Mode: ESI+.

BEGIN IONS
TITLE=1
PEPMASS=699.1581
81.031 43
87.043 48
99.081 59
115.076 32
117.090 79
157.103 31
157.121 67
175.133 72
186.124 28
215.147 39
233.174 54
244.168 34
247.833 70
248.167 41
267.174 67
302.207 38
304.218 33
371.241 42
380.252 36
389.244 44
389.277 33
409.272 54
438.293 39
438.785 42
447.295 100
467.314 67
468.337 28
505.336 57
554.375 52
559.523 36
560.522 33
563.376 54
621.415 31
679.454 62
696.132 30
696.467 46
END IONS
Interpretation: Small ions: 115.076 C6H11O2+, 99.081 C6H11O+. No formula scored well. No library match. RT = 10.6 min

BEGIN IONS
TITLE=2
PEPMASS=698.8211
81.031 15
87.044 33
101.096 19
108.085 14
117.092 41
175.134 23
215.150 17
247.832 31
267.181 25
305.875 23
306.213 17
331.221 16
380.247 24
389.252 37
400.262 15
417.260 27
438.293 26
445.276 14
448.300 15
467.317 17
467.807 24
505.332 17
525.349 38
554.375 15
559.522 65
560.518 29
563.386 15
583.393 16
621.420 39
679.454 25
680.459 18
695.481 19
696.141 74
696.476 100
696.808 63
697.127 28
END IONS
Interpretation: Small ions: 117.092 C6H13O2+, 101.096 C6H13O+, 87.044 C4H7O2+. No formula scored well. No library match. RT = 10.5 min

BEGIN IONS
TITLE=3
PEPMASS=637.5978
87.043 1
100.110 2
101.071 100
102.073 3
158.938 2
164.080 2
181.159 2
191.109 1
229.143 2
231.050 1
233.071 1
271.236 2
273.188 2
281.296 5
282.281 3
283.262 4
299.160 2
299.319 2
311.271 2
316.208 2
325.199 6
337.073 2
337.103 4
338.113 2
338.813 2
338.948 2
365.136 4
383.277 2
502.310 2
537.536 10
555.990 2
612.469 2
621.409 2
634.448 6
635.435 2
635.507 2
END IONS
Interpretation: Likely inorganic or metal-containing ion. A better scan would help confirm this. Estimated probability 0.75. RT = 10.5 min

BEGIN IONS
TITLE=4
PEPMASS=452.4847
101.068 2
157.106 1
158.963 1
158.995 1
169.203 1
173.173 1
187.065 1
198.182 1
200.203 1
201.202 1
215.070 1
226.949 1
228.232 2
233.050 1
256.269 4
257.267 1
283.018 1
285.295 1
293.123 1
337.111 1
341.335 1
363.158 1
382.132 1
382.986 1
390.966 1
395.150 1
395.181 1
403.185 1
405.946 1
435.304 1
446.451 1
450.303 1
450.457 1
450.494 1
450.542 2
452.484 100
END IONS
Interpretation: Ion formula probably C30H62NO+. A better scan would help confirm this. RT = 10.6 min

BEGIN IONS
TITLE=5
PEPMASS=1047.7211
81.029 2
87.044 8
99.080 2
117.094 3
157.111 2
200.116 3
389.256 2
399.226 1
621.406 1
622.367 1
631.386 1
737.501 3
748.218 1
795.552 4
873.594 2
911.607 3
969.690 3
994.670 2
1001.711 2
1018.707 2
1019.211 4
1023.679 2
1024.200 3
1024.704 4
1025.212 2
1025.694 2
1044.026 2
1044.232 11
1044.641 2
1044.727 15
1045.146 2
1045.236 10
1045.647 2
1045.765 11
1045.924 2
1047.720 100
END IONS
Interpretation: Precursor loses CH2O2 to 1001.711. Small ions: 87.044 C4H7O2+. No formula scored well. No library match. RT = 10.5 min

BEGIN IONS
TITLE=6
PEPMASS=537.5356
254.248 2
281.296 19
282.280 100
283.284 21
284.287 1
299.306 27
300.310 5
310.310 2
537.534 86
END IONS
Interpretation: Tentatively N-[2-(hexadecanoylamino)ethyl]hexadecanamide, CCCCCCCCCCCCCCCC(=O)NCCNC(=O)CCCCCCCCCCCCCCC or a related isomer (C34H68N2O2, [M+H]+). Estimated probability 0.68. RT = 10.5 min.
Ranked candidates for C34H68N2O2 [M+H]+: N-[2-(hexadecanoylamino)ethyl]hexadecanamide, CCCCCCCCCCCCCCCC(=O)NCCNC(=O)CCCCCCCCCCCCCCC: 68%; none of these: 32%
Peak assignments: 281.296 C18H37N2+; 282.280 C18H36NO+; 299.306 C18H39N2O+; 537.534 C34H69N2O2+ precursor

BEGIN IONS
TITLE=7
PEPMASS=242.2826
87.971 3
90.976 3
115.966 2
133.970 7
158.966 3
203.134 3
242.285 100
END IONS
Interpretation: Ion formula probably C16H36N+. A better scan would help confirm this. RT = 10.4 min

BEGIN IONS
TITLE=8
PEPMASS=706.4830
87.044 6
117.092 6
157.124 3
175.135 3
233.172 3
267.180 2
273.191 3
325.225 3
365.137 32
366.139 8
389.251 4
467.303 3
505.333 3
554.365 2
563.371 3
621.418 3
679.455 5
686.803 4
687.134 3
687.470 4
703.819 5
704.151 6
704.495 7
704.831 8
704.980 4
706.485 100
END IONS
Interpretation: Small ions: 117.092 C6H13O2+, 87.044 C4H7O2+. No formula scored well. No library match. RT = 10.5 min

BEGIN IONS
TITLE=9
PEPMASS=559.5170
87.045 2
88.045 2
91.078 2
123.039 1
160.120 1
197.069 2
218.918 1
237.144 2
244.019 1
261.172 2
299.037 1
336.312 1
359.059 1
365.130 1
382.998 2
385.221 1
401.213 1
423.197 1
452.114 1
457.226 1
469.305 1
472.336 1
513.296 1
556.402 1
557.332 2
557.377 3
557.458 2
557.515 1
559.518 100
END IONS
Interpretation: Ion formula probably C34H68N2NaO2+. This ion alone may not settle the call. RT = 10.4 min

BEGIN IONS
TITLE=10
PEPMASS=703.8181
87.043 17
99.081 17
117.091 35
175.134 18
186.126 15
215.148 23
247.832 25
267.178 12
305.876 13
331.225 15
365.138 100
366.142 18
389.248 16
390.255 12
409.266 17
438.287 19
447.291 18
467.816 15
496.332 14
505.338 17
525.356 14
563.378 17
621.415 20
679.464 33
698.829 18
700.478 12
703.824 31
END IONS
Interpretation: Small ions: 117.091 C6H13O2+, 99.081 C6H11O+. No formula scored well. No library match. RT = 10.5 min

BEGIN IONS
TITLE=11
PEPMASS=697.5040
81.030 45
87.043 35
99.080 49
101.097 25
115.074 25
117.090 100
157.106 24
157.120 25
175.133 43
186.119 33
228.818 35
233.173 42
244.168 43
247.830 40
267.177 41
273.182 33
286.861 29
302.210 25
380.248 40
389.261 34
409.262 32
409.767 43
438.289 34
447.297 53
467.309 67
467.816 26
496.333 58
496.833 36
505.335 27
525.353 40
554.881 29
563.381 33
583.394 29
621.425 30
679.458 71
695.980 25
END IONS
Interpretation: Small ions: 101.097 C6H13O+, 87.043 C4H7O2+. No formula scored well. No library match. RT = 10.6 min

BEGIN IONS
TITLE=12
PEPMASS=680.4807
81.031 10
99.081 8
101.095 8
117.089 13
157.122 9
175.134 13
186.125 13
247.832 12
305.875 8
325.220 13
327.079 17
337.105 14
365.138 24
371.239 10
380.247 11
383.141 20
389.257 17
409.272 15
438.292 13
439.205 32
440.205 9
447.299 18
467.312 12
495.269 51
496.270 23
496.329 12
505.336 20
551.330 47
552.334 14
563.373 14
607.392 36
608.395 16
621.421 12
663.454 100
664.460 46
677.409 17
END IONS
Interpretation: [M+NH4]+ of C42H63O4P; best candidate, uncertain: Tris(2,4-di-tert-butylphenyl)phosphate, CC(C)(C)c1ccc(OP(=O)(Oc2ccc(C(C)(C)C)cc2C(C)(C)C)Oc2ccc(C(C)(C)C)cc2C(C)(C)C)c(C(C)(C)C)c1. Estimated probability 0.60. RT = 10.3 min.
Ranked candidates for C42H63O4P [M+NH4]+: Tris(2,4-di-tert-butylphenyl)phosphate, CC(C)(C)c1ccc(OP(=O)(Oc2ccc(C(C)(C)C)cc2C(C)(C)C)Oc2ccc(C(C)(C)C)cc2C(C)(C)C)c(C(C)(C)C)c1: 60%; none of these: 40%
Peak assignments: 99.081 C6H11O+; 101.095 C6H13O+; 380.247 C22H37O3P+•; 383.141 C22H24O4P+; 439.205 C26H32O4P+; 447.299 C27H44O3P+; 551.330 C34H48O4P+; 607.392 C38H56O4P+ loss of C4H11N; 663.454 C42H64O4P+ loss of NH3

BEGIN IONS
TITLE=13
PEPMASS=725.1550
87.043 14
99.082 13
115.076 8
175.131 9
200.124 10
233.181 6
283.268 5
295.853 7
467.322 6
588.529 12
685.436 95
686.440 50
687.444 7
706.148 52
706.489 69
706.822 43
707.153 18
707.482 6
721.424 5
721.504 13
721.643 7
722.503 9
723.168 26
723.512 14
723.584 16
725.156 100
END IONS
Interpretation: Small ions: 115.076 C6H11O2+, 87.043 C4H7O2+. No formula scored well. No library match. RT = 10.7 min

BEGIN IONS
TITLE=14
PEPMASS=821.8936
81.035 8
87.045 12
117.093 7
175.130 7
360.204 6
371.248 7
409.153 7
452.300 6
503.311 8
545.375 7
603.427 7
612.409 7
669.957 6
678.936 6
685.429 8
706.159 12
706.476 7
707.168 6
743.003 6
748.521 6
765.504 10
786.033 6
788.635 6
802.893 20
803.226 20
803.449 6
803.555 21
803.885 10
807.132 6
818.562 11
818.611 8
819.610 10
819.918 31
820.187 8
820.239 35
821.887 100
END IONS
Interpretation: Precursor loses H2O to 803.885. Small ions: 87.045 C4H7O2+. No formula scored well. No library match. RT = 10.7 min

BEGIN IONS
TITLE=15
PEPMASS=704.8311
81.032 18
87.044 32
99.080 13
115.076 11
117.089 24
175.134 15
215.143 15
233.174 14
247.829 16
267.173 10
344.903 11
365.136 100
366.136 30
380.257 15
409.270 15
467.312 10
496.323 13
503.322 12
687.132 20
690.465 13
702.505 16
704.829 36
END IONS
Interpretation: Small ions: 115.076 C6H11O2+, 87.044 C4H7O2+. No formula scored well. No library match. RT = 10.5 min

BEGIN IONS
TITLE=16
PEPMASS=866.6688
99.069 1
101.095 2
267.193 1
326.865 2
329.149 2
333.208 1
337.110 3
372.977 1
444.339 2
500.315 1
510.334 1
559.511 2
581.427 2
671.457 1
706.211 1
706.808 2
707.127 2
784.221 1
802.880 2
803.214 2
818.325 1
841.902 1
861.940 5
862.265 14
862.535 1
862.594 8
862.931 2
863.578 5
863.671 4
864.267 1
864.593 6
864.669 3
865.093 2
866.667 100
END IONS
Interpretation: Ion formula probably C48H93NNaO10+. This ion alone may not settle the call. RT = 10.6 min

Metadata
Organism or sample type: Homo sapiens
Mass spectrometer: maXis
Material: feces
Title: Danone fermentation study
